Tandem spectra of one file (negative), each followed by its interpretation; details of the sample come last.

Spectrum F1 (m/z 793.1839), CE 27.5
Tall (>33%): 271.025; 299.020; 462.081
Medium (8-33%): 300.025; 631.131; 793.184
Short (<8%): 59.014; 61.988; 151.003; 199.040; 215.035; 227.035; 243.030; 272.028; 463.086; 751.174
C35H37O21-; most likely C35H38O21 as [M-H]-. No structure assigned.
Peaks:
- 243.030 C13H7O5-
- 462.081 C21H18O12-•
- 631.131 C29H27O16-
- 793.184 C35H37O21- precursor

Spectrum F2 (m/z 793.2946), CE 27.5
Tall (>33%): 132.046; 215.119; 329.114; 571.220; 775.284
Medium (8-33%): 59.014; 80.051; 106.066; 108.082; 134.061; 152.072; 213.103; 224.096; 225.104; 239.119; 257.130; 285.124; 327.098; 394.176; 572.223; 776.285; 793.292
Losses from the precursor: H2O to 775.284. Small ions: 152.072 C8H10NO2-, 108.082 C7H10N-, 106.066 C7H8N-, 80.051 C5H6N-, 59.014 C2H3O2-.

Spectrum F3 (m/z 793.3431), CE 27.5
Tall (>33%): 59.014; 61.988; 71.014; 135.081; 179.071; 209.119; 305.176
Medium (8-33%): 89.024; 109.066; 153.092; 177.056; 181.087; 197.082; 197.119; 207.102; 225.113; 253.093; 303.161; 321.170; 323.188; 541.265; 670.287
Small ions: 109.066 C7H9O-, 89.024 C3H5O3-, 71.014 C3H3O2-, 59.014 C2H3O2-.

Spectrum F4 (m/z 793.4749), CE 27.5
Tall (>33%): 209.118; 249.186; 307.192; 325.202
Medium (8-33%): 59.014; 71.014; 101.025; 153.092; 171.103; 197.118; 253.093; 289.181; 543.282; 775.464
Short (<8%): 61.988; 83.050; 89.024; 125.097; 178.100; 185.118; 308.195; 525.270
Losses from the precursor: H2O to 775.464. Small ions: 171.103 C9H15O3-, 125.097 C8H13O-, 101.025 C4H5O3-, 89.024 C3H5O3-, 83.050 C5H7O-, 71.014 C3H3O2-, 59.014 C2H3O2-.

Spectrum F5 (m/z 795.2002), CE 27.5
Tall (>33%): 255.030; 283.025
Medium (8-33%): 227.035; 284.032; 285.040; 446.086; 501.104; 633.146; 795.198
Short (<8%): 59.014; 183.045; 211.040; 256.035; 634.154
C35H39O21-; most likely C35H40O21 as [M-H]-. No structure assigned.
Peaks:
- 59.014 C2H3O2-
- 183.045 C12H7O2-
- 227.035 C13H7O4-
- 284.032 C15H8O6-•
- 285.040 C15H9O6-
- 446.086 C21H18O11-•
- 501.104 C24H21O12-
- 633.146 C29H29O16-
- 795.198 C35H39O21- precursor

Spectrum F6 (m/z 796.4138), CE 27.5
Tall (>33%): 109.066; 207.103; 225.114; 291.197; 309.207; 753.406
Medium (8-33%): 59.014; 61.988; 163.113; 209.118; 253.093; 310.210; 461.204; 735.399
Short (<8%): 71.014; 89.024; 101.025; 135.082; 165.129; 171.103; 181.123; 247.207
Small ions: 171.103 C9H15O3-, 165.129 C11H17O-, 163.113 C11H15O-, 135.082 C9H11O-, 109.066 C7H9O-, 101.025 C4H5O3-, 89.024 C3H5O3-, 71.014 C3H3O2-, 59.014 C2H3O2-.

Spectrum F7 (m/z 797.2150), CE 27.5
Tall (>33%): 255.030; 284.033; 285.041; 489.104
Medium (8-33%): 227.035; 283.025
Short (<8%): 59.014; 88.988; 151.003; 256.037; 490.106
[M-H]- of C35H42O21; a weak lead is CC(=O)OCC1OC(Oc2cc(O)c3c(=O)c(OC4OC(C)C(O)C(O)C4OC4OC(CO)C(O)C(O)C4O)c(-c4ccc(O)cc4)oc3c2)C(O)C(O)C1O or something close to it.
Peaks:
- 227.035 C13H7O4-
- 284.033 C15H8O6-•
- 285.041 C15H9O6-
- 489.104 C23H21O12-

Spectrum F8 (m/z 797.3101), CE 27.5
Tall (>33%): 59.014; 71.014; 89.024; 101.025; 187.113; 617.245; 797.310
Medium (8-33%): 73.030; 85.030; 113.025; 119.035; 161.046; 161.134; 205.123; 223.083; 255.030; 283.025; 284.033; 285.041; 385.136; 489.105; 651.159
Small ions: 161.134 C12H17-, 119.035 C4H7O4-, 113.025 C5H5O3-, 101.025 C4H5O3-, 89.024 C3H5O3-, 85.030 C4H5O2-, 73.030 C3H5O2-, 71.014 C3H3O2-, 59.014 C2H3O2-. Commonly read as 113.025 (hexuronic acid or hexose fragment), 89.024 (lactate), though other structures fit.

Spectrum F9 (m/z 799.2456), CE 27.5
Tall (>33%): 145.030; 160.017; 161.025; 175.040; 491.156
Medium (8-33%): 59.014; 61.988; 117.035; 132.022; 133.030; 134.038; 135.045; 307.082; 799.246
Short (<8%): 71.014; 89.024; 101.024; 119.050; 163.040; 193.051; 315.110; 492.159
Ion formula probably C39H43O18-.
Peaks:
- 59.014 C2H3O2-
- 71.014 C3H3O2-
- 117.035 C8H5O-
- 119.050 C8H7O-
- 133.030 C8H5O2-
- 134.038 C8H6O2-•
- 135.045 C8H7O2-
- 145.030 C9H5O2-
- 161.025 C9H5O3-
- 163.040 C9H7O3-
- 175.040 C10H7O3-
- 193.051 C10H9O4-
- 307.082 C15H15O7-
- 315.110 C14H19O8-
- 491.156 C24H27O11-
- 799.246 C39H43O18- precursor

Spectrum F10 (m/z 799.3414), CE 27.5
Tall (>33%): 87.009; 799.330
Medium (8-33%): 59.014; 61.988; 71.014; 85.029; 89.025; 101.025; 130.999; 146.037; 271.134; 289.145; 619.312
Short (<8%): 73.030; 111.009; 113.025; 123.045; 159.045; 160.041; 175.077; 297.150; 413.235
Small ions: 123.045 C7H7O2-, 113.025 C5H5O3-, 111.009 C5H3O3-, 101.025 C4H5O3-, 89.025 C3H5O3-, 87.009 C3H3O3-, 85.029 C4H5O2-, 73.030 C3H5O2-, 71.014 C3H3O2-, 59.014 C2H3O2-. Commonly read as 113.025 (hexuronic acid or hexose fragment), 89.025 (lactate), though other structures fit.

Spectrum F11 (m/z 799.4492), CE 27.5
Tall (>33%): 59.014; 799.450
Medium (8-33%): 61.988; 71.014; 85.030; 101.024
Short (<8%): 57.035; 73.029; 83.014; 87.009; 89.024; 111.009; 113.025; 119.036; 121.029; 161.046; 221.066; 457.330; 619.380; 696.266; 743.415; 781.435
Ion formula probably C41H67O15-.
Peaks:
- 59.014 C2H3O2-
- 71.014 C3H3O2-
- 73.029 C3H5O2-
- 83.014 C4H3O2-
- 85.030 C4H5O2-
- 89.024 C3H5O3-
- 101.024 C4H5O3-
- 111.009 C5H3O3-
- 113.025 C5H5O3-
- 799.450 C41H67O15- precursor

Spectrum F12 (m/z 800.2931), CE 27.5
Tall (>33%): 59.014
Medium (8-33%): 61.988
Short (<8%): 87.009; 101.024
Small ions: 101.024 C4H5O3-, 59.014 C2H3O2-.

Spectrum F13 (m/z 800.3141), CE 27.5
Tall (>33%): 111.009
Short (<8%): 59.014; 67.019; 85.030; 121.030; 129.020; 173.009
Small ions: 111.009 C5H3O3-, 67.019 C4H3O-.

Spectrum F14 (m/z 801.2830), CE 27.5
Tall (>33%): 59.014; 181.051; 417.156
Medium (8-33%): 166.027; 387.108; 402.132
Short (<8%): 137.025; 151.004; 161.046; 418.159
[M+CH3COO]- of C34H46O18; a weak lead is Eleutheroside E, COc1cc(C2OCC3C(c4cc(OC)c(OC5OC(CO)C(O)C(O)C5O)c(OC)c4)OCC23)cc(OC)c1OC1OC(CO)C(O)C(O)C1O or something close to it.
Peaks:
- 59.014 C2H3O2-
- 137.025 C7H5O3-
- 166.027 C8H6O4-•
- 181.051 C9H9O4-
- 387.108 C20H19O8-
- 402.132 C21H22O8-•
- 417.156 C22H25O8-
Candidates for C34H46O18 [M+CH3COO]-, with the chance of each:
- Eleutheroside E, COc1cc(C2OCC3C(c4cc(OC)c(OC5OC(CO)C(O)C(O)C5O)c(OC)c4)OCC23)cc(OC)c1OC1OC(CO)C(O)C(O)C1O 0.53
- other 0.47

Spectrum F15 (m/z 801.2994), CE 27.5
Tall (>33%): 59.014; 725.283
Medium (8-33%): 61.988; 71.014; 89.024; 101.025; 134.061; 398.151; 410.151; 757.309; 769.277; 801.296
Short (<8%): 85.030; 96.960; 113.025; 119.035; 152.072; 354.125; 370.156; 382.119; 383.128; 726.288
Losses from the precursor: CH4O to 769.277, CO2 to 757.309. Small ions: 113.025 C5H5O3-, 101.025 C4H5O3-, 89.024 C3H5O3-, 71.014 C3H3O2-, 59.014 C2H3O2-.

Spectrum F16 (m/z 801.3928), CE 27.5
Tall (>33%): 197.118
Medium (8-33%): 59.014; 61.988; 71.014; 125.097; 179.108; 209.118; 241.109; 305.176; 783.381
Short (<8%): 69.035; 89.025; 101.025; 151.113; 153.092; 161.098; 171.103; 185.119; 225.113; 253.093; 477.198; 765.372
Ion formula probably C39H61O17-.
Peaks:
- 59.014 C2H3O2-
- 69.035 C4H5O-
- 71.014 C3H3O2-
- 89.025 C3H5O3-
- 101.025 C4H5O3-
- 125.097 C8H13O-
- 151.113 C10H15O-
- 153.092 C9H13O2-
- 161.098 C11H13O-
- 171.103 C9H15O3-
- 179.108 C11H15O2-
- 185.119 C10H17O3-
- 197.118 C11H17O3-
- 209.118 C12H17O3-
- 225.113 C12H17O4-
- 241.109 C12H17O5-
- 253.093 C9H17O8-
- 305.176 C18H25O4-
- 477.198 C21H33O12-
- 765.372 C39H57O15- (loss of 2 H2O)
- 783.381 C39H59O16- (loss of H2O)

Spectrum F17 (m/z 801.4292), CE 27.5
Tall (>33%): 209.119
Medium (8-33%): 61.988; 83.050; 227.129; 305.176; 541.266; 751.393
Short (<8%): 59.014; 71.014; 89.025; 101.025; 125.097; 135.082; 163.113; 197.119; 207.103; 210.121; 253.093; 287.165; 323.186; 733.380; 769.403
Small ions: 83.050 C5H7O-, 71.014 C3H3O2-, 59.014 C2H3O2-.

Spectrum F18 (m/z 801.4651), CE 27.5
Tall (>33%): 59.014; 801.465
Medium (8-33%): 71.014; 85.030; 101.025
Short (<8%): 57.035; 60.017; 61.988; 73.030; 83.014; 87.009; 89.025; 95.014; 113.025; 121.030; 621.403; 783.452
C41H69O15-; most likely C41H70O15 as [M-H]-. No structure assigned. Class: Steroids and steroid derivatives.
Peaks:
- 59.014 C2H3O2-
- 71.014 C3H3O2-
- 73.030 C3H5O2-
- 85.030 C4H5O2-
- 89.025 C3H5O3-
- 101.025 C4H5O3-
- 113.025 C5H5O3-
- 621.403 C35H57O9-
- 783.452 C41H67O14- (loss of H2O)
- 801.465 C41H69O15- precursor

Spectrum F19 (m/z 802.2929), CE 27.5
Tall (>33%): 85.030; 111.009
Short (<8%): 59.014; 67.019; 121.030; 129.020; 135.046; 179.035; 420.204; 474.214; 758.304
Small ions: 111.009 C5H3O3-, 85.030 C4H5O2-, 67.019 C4H3O-.

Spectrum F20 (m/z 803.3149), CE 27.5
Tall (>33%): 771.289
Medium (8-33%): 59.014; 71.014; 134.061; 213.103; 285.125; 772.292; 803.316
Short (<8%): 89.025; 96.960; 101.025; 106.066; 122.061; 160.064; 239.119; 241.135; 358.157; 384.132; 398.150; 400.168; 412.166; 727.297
[M-H]- of C41H48N4O13; a weak lead is Ep-PxB-5, C=CC1=C(C)C(=Cc2[nH]c(C3c4[nH]c(Cc5[nH]c(C=O)c(C)c5CCOC5OC(CO)C(O)C(O)C5O)c(C)c4C(=O)C3C(=O)OC)c(CCC(=O)O)c2C)NC1=O or something close to it.
Peaks:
- 59.014 C2H3O2-
- 71.014 C3H3O2-
- 89.025 C3H5O3-
- 101.025 C4H5O3-
- 106.066 C7H8N-
- 122.061 C7H8NO-
- 134.061 C8H8NO-
- 213.103 C13H13N2O-
- 239.119 C15H15N2O-
- 241.135 C15H17N2O-
- 285.125 C16H17N2O3-
- 358.157 C22H20N3O2-
- 400.168 C24H22N3O3-
- 412.166 C25H22N3O3-
- 771.289 C40H43N4O12- (loss of CH4O)
- 803.316 C41H47N4O13- precursor
Candidates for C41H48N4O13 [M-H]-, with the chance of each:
- Ep-PxB-5, C=CC1=C(C)C(=Cc2[nH]c(C3c4[nH]c(Cc5[nH]c(C=O)c(C)c5CCOC5OC(CO)C(O)C(O)C5O)c(C)c4C(=O)C3C(=O)OC)c(CCC(=O)O)c2C)NC1=O 0.52
- other 0.48

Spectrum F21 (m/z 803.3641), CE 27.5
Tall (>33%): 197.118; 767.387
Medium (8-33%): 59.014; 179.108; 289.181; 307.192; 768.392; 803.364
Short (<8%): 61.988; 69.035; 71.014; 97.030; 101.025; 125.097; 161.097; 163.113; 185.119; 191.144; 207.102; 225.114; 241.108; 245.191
Losses from the precursor: HCl to 767.387. Small ions: 71.014 C3H3O2-, 69.035 C4H5O-, 59.014 C2H3O2-.

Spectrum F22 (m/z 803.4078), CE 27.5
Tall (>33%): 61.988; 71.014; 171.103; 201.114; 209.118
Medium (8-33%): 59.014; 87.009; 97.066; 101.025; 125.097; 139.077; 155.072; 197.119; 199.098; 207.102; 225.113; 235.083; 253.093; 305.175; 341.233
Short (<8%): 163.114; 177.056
Small ions: 171.103 C9H15O3-, 163.114 C11H15O-, 155.072 C8H11O3-, 125.097 C8H13O-, 101.025 C4H5O3-, 97.066 C6H9O-, 87.009 C3H3O3-, 71.014 C3H3O2-, 59.014 C2H3O2-.

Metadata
Study organism: Aconitum carmichaelii
Acquired on: Q Exactive
Data set: Reference metabolome of Aconitum carmichaelii, several tissues, redundant spectra removed
